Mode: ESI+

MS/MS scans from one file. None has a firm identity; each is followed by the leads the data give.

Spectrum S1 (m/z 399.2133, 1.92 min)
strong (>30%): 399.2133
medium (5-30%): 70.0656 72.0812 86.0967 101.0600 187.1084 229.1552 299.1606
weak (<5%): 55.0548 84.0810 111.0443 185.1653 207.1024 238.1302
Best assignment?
Candidate ion formulas, none certain: C19H31N2O7+ (score 0.65, explains 88%). Under C19H31N2O7+: fragment formulas: 299.1606 C14H23N2O5+, 238.1302 C9H20NO6+, 229.1552 C11H21N2O3+, 207.1024 C12H15O3+, 187.1084 C8H15N2O3+, 185.1653 C10H21N2O+, 111.0443 C6H7O2+, 101.0600 C5H9O2+, 86.0967 C5H12N+, 84.0810 C5H10N+, 72.0812 C4H10N+, 70.0656 C4H8N+, 55.0548 C4H7+.

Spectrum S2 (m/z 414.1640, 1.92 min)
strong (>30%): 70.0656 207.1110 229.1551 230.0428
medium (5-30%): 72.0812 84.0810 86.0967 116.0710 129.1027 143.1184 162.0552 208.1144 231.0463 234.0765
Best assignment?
Low-mass fragments fit 143.1184 C7H15N2O+, 129.1027 C6H13N2O+, 116.0710 C5H10NO2+, 86.0967 C5H12N+, 84.0810 C5H10N+, 72.0812 C4H10N+, 70.0656 C4H8N+. Often a marker: 86.0967 (leucine or isoleucine immonium), 70.0656 (proline immonium); isomers are possible.

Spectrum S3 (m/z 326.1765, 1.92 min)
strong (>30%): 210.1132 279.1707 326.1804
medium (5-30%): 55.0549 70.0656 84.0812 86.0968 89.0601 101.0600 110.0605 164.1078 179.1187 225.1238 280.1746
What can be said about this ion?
Low-mass fragments fit 164.1078 C10H14NO+, 110.0605 C6H8NO+, 101.0600 C5H9O2+, 89.0601 C4H9O2+, 86.0968 C5H12N+, 84.0812 C5H10N+, 70.0656 C4H8N+, 55.0549 C4H7+. Often a marker: 70.0656 (proline immonium); isomers are possible.

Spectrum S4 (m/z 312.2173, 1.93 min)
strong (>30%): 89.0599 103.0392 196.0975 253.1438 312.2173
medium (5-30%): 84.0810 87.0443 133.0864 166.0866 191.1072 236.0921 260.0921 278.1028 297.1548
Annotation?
Ion C17H30NO4+, likely [M]+ of C17H30NO4; structure open. Confidence 0.80.
Peak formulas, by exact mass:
- 84.0810 C5H10N+
- 87.0443 C4H7O2+
- 103.0392 C4H7O3+
- 166.0866 C9H12NO2+ loss of C8H18O2
- 196.0975 C10H14NO3+ loss of C7H16O
- 253.1438 C14H21O4+ loss of C3H9N
- 312.2173 C17H30NO4+ (precursor)

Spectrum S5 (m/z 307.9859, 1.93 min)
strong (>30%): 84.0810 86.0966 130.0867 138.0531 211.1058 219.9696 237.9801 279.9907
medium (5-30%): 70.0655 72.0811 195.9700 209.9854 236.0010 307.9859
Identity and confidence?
Losses from the precursor: CO to 279.9907. Low-mass fragments fit 86.0966 C5H12N+, 84.0810 C5H10N+, 72.0811 C4H10N+, 70.0655 C4H8N+. Often a marker: 86.0966 (leucine or isoleucine immonium), 84.0810 (lysine or pipecolate immonium), 70.0655 (proline immonium); isomers are possible.

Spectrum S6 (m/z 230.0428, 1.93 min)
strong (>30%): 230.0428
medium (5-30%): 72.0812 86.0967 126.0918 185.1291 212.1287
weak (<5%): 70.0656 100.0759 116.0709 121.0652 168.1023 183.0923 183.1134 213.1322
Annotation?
Ion formula C10H9NNaO4+; adduct and structure open. This ion alone may not settle the call.

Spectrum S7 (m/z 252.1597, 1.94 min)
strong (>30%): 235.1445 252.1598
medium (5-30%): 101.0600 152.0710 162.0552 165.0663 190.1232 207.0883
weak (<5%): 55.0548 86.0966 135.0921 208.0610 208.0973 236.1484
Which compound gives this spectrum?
Low-mass fragments fit 152.0710 C8H10NO2+, 101.0600 C5H9O2+, 86.0966 C5H12N+, 55.0548 C4H7+.

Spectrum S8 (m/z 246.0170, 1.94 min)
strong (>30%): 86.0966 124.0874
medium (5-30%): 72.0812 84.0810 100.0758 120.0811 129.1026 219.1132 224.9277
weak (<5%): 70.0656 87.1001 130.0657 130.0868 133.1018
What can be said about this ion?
Ion formula C10H9KNO4+; adduct and structure open. This ion alone may not settle the call. Some main peaks are unassigned, so the spectrum may be mixed.

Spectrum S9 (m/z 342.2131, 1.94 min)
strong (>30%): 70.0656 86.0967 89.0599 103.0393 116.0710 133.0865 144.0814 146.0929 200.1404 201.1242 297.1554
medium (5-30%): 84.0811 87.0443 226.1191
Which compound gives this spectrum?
Losses from the precursor: C2H7N to 297.1554. Low-mass fragments fit 146.0929 C5H12N3O2+, 133.0865 C6H13O3+, 116.0710 C5H10NO2+, 103.0393 C4H7O3+, 89.0599 C4H9O2+, 87.0443 C4H7O2+, 86.0967 C5H12N+, 84.0811 C5H10N+, 70.0656 C4H8N+. Often a marker: 133.0865 (polyethylene glycol unit), 89.0599 (polyethylene glycol unit), 86.0967 (leucine or isoleucine immonium); isomers are possible. Candidate ion formulas, none certain: C14H32NO8+ (score 0.42, explains 76%); C15H28N5O4+ (score 0.24, explains 91%).

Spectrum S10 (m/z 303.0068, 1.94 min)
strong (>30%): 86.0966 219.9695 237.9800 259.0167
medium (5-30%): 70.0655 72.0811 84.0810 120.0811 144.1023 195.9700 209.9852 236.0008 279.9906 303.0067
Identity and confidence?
Reads as iron adduct ion (FeC12H11N2O4+). Confidence 0.63.

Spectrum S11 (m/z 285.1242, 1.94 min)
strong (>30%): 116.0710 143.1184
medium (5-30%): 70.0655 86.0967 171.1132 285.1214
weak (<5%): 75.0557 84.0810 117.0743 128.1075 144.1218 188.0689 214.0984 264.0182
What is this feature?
Candidate ion formulas, none certain: C16H17N2O3+ (score 0.50, explains 73%). If right, neutral C16H16N2O3, [M+H]+. Under C16H17N2O3+: fragment formulas: 116.0710 C5H10NO2+, 70.0655 C4H8N+.

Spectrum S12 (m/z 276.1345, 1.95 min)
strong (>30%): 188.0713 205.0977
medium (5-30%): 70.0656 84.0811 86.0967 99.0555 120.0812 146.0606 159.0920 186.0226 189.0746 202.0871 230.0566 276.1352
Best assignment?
Likely Alanyl-tryptophan, CC(N)C(=O)NC(Cc1c[nH]c2ccccc12)C(=O)O or a close isomer (C14H17N3O3, [M+H]+). Confidence 0.71.
Peak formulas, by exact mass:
- 70.0656 C4H8N+
- 84.0811 C5H10N+ loss of C9H8N2O3
- 86.0967 C5H12N+ loss of C9H6N2O3
- 99.0555 C4H7N2O+ loss of C10H11NO2
- 120.0812 C8H10N+ loss of C6H8N2O3
- 146.0606 C9H8NO+ loss of C5H10N2O2
- 159.0920 C10H11N2+ loss of C4H7NO3
- 188.0713 C11H10NO2+ loss of C3H8N2O
- 202.0871 C12H12NO2+ loss of C2H6N2O
- 205.0977 C11H13N2O2+ loss of C3H5NO
- 276.1352 C14H18N3O3+ (precursor)
Ranked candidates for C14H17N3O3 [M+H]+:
- Alanyl-tryptophan, CC(N)C(=O)NC(Cc1c[nH]c2ccccc12)C(=O)O (0.71)
- something else (0.29)

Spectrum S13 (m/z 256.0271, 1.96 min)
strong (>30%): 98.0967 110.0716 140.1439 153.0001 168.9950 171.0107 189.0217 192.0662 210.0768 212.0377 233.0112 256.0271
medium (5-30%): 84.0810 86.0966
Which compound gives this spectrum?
Losses from the precursor: CO2 to 212.0377.

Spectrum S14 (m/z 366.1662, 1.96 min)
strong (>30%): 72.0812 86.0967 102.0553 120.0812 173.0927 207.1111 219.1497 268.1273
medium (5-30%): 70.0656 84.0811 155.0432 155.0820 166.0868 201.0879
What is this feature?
Tentatively Glu-Ala-Phe, CC(NC(=O)C(N)CCC(=O)O)C(=O)NC(Cc1ccccc1)C(=O)O or a related isomer (C17H23N3O6, [M+H]+). Confidence 0.52.
Peak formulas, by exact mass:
- 70.0656 C4H8N+
- 72.0812 C4H10N+
- 84.0811 C5H10N+
- 86.0967 C5H12N+
- 102.0553 C4H8NO2+
- 120.0812 C8H10N+
- 155.0820 C7H11N2O2+
- 166.0868 C9H12NO2+
- 173.0927 C7H13N2O3+ loss of C10H11NO3
- 201.0879 C8H13N2O4+ loss of C9H11NO2
- 219.1497 C13H19N2O+ loss of C4H5NO5
Ranked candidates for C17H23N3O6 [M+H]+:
- Glu-Ala-Phe, CC(NC(=O)C(N)CCC(=O)O)C(=O)NC(Cc1ccccc1)C(=O)O (0.42)
- something else (0.58)

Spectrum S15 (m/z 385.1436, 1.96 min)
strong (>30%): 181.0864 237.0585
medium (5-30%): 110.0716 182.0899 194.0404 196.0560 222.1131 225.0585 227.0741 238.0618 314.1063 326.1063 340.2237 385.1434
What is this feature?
Ion C17H25N2O6S+, likely [M+H]+ of C17H24N2O6S; structure open. Confidence 0.72.
Peak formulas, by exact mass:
- 181.0864 C10H13O3+
- 194.0404 C10H10O2S+•
- 222.1131 C12H16NO3+ loss of C5H9NO3S
- 225.0585 C11H13O3S+ loss of C6H12N2O3
- 227.0741 C11H15O3S+ loss of C6H10N2O3
- 237.0585 C12H13O3S+ loss of C5H12N2O3
- 314.1063 C14H20NO5S+ loss of C3H5NO
- 326.1063 C15H20NO5S+ loss of C2H5NO
- 385.1434 C17H25N2O6S+ (precursor)

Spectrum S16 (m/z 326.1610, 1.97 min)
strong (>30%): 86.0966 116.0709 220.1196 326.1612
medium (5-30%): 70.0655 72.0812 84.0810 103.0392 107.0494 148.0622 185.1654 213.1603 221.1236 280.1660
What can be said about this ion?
Ion formula probably C17H20N5O2+. Confidence 0.67.
Peak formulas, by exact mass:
- 70.0655 C4H8N+
- 72.0812 C4H10N+
- 84.0810 C5H10N+
- 86.0966 C5H12N+
- 107.0494 C7H7O+
- 116.0709 C5H10NO2+
- 148.0622 C6H6N5+ loss of C11H14O2
- 220.1196 C10H14N5O+ loss of C7H6O
- 326.1612 C17H20N5O2+ (precursor)
Ranked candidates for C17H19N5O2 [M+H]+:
- 4-[[[9-(oxan-2-yl)purin-6-yl]amino]methyl]phenol, Oc1ccc(CNc2ncnc3c2ncn3C2CCCCO2)cc1 (0.43)
- 2-[[[9-(oxan-2-yl)purin-6-yl]amino]methyl]phenol, Oc1ccccc1CNc1ncnc2c1ncn2C1CCCCO1 (0.03)
- something else (0.54)

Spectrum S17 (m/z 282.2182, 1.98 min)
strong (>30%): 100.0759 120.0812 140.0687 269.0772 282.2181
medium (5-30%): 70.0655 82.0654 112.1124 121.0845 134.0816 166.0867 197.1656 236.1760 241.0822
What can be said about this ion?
Losses from the precursor: C2H6O to 236.1760. Low-mass fragments fit 166.0867 C9H12NO2+, 120.0812 C8H10N+, 112.1124 C7H14N+, 100.0759 C5H10NO+, 82.0654 C5H8N+, 70.0655 C4H8N+. Often a marker: 120.0812 (phenylalanine immonium); isomers are possible.

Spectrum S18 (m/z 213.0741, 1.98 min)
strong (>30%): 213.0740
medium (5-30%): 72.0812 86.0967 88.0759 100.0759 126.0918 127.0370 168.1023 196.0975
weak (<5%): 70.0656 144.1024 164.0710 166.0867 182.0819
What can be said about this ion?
Low-mass fragments fit 70.0656 C4H8N+. Often a marker: 70.0656 (proline immonium); isomers are possible.

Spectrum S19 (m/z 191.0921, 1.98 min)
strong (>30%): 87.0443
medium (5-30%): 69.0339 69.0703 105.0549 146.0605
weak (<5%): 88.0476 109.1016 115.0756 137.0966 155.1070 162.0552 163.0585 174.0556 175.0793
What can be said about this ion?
Ion C8H15O5+, likely [M+H]+ of C8H14O5; structure open. Confidence 0.77.
Peak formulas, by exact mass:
- 69.0339 C4H5O+ loss of C4H10O4
- 69.0703 C5H9+ loss of C3H6O5
- 87.0443 C4H7O2+ loss of C4H8O3
- 105.0549 C4H9O3+ loss of C4H6O2

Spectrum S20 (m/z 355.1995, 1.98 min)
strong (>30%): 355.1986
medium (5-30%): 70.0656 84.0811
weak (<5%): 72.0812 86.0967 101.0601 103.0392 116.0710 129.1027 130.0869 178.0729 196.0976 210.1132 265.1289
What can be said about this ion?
Ion formula probably C16H27N4O5+. Confidence 0.70.
Peak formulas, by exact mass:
- 70.0656 C4H8N+
- 72.0812 C4H10N+
- 84.0811 C5H10N+
- 86.0967 C5H12N+
- 101.0601 C5H9O2+
- 103.0392 C4H7O3+
- 116.0710 C5H10NO2+
- 129.1027 C6H13N2O+
- 130.0869 C6H12NO2+
- 196.0976 C10H14NO3+ loss of C6H13N3O2
- 210.1132 C11H16NO3+ loss of C5H11N3O2
- 355.1986 C16H27N4O5+ (precursor)

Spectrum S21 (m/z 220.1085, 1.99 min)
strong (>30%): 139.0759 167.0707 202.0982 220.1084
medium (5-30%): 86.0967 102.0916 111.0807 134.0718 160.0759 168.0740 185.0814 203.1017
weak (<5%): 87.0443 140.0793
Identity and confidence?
Ion formula probably C11H14N3O2+. The call may need more than this one scan. Confidence 0.79.
Peak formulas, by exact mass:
- 87.0443 C4H7O2+ loss of C7H7N3
- 111.0807 C7H11O+ loss of C4H3N3O
- 134.0718 C7H8N3+ loss of C4H6O2
- 139.0759 C8H11O2+ loss of C3H3N3
- 160.0759 C10H10NO+ loss of CH4N2O
- 202.0982 C11H12N3O+ loss of H2O
- 220.1084 C11H14N3O2+ (precursor)
Ranked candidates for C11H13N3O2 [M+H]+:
- 4-(1H-benzimidazol-2-ylamino)butanoic acid, O=C(O)CCCNc1nc2ccccc2[nH]1 (0.45)
- something else (0.55)

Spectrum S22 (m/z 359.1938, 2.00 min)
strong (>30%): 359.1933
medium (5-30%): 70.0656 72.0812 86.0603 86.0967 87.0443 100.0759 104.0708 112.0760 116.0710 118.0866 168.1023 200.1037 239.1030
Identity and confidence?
Low-mass fragments fit 118.0866 C5H12NO2+, 116.0710 C5H10NO2+, 112.0760 C6H10NO+, 104.0708 C4H10NO2+, 100.0759 C5H10NO+, 87.0443 C4H7O2+, 86.0967 C5H12N+, 86.0603 C4H8NO+, 72.0812 C4H10N+, 70.0656 C4H8N+. Often a marker: 86.0967 (leucine or isoleucine immonium), 70.0656 (proline immonium); isomers are possible. Candidate ion formulas, none certain: C15H27N4O6+ (score 0.09, explains 100%).

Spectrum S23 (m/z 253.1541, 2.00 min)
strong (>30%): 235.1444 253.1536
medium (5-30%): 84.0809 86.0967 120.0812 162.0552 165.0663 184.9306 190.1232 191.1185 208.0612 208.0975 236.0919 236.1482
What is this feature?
Losses from the precursor: H2O to 235.1444, C2H7N to 208.0975. Low-mass fragments fit 120.0812 C8H10N+, 86.0967 C5H12N+, 84.0809 C5H10N+. Often a marker: 84.0809 (lysine or pipecolate immonium); isomers are possible.

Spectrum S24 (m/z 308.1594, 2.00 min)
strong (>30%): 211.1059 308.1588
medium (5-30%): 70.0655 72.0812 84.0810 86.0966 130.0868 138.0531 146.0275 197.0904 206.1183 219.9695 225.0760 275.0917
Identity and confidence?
Ion C13H23N3NaO4+, likely [M+Na]+ of C13H23N3O4; structure open. Confidence 0.78.
Peak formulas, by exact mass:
- 70.0655 C4H8N+
- 72.0812 C4H10N+
- 84.0810 C5H10N+
- 86.0966 C5H12N+
- 130.0868 C6H12NO2+ loss of C7H11N2NaO2
- 138.0531 C5H9NNaO2+ loss of C8H14N2O2
- 197.0904 C7H14N2NaO3+ loss of C6H9NO
- 206.1183 C12H16NO2+ loss of CH7N2NaO2
- 211.1059 C8H16N2NaO3+ loss of C5H7NO
- 308.1588 C13H23N3NaO4+ (precursor)

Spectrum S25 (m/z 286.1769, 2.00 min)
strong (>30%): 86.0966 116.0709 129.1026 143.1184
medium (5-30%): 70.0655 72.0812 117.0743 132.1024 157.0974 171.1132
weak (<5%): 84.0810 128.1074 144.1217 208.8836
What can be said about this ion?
Tentatively Gly-Ile-Pro, CCC(C)C(NC(=O)CN)C(=O)N1CCCC1C(=O)O or a related isomer (C13H23N3O4, [M+H]+). Likely class: Carboxylic acids and derivatives. Confidence 0.51.
Peak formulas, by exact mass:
- 70.0655 C4H8N+
- 72.0812 C4H10N+
- 86.0966 C5H12N+
- 116.0709 C5H10NO2+ loss of C8H14N2O2
- 129.1026 C6H13N2O+ loss of C7H11NO3
- 132.1024 C6H14NO2+ loss of C7H10N2O2
- 143.1184 C7H15N2O+ loss of C6H9NO3
- 157.0974 C7H13N2O2+ loss of C6H11NO2
- 171.1132 C8H15N2O2+ loss of C5H9NO2
Ranked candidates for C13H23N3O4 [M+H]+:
- Gly-Ile-Pro, CCC(C)C(NC(=O)CN)C(=O)N1CCCC1C(=O)O (0.51)
- Gly-Leu-Pro, CC(C)CC(NC(=O)CN)C(=O)N1CCCC1C(=O)O (0.07)
- something else (0.42)

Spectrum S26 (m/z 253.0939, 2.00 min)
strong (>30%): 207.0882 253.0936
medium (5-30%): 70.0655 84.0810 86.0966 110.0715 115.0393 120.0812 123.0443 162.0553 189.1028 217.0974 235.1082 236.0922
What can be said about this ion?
Losses from the precursor: CH2O2 to 207.0882. Candidate ion formulas, none certain: C10H13N4O4+ (score 0.58, explains 62%). If right, neutral C10H12N4O4, [M+H]+. Under C10H13N4O4+: main product ions: 207.0882 C9H11N4O2+, 162.0553 C9H8NO2+, 123.0443 C7H7O2+, 120.0812 C8H10N+, 115.0393 C5H7O3+, 110.0715 C5H8N3+, 84.0810 C5H10N+, 70.0655 C4H8N+.

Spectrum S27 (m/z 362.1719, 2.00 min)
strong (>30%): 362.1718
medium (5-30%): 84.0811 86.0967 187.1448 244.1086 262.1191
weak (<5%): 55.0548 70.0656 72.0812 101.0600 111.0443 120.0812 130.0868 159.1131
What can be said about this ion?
Candidate ion formulas, none certain: C18H24N3O5+ (score 0.81, explains 96%). If right, neutral C18H23N3O5, [M+H]+. Under C18H24N3O5+: peaks explained: 262.1191 C13H16N3O3+, 244.1086 C13H14N3O2+, 187.1448 C9H19N2O2+, 159.1131 C7H15N2O2+, 130.0868 C6H12NO2+, 120.0812 C8H10N+, 111.0443 C6H7O2+, 101.0600 C5H9O2+, 86.0967 C5H12N+, 84.0811 C5H10N+, 72.0812 C4H10N+, 70.0656 C4H8N+, 55.0548 C4H7+.

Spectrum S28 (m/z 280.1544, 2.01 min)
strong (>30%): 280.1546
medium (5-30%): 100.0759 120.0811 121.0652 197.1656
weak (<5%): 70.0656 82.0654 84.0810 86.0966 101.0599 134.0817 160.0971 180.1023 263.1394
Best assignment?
Low-mass fragments fit 160.0971 C7H14NO3+, 134.0817 C5H12NO3+, 121.0652 C8H9O+, 120.0811 C8H10N+, 101.0599 C5H9O2+, 100.0759 C5H10NO+, 86.0966 C5H12N+, 84.0810 C5H10N+, 82.0654 C5H8N+, 70.0656 C4H8N+. Often a marker: 120.0811 (phenylalanine immonium), 86.0966 (leucine or isoleucine immonium), 84.0810 (lysine or pipecolate immonium); isomers are possible.

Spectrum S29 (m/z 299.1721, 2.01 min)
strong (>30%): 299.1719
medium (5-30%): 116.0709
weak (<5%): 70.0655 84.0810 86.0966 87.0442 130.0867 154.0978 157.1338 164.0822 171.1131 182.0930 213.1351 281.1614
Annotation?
Ion formula probably C13H23N4O4+. The call may need more than this one scan. Confidence 0.64.
Peak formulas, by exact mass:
- 70.0655 C4H8N+
- 84.0810 C5H10N+
- 86.0966 C5H12N+
- 87.0442 C4H7O2+
- 116.0709 C5H10NO2+ loss of C8H13N3O2
- 130.0867 C6H12NO2+ loss of C7H11N3O2
- 154.0978 C7H12N3O+ loss of C6H11NO3
- 157.1338 C8H17N2O+ loss of C5H6N2O3
- 164.0822 C8H10N3O+ loss of C5H13NO3
- 171.1131 C8H15N2O2+ loss of C5H8N2O2
- 182.0930 C8H12N3O2+ loss of C5H11NO2
- 213.1351 C9H17N4O2+ loss of C4H6O2
- 281.1614 C13H21N4O3+ loss of H2O
- 299.1719 C13H23N4O4+ (precursor)
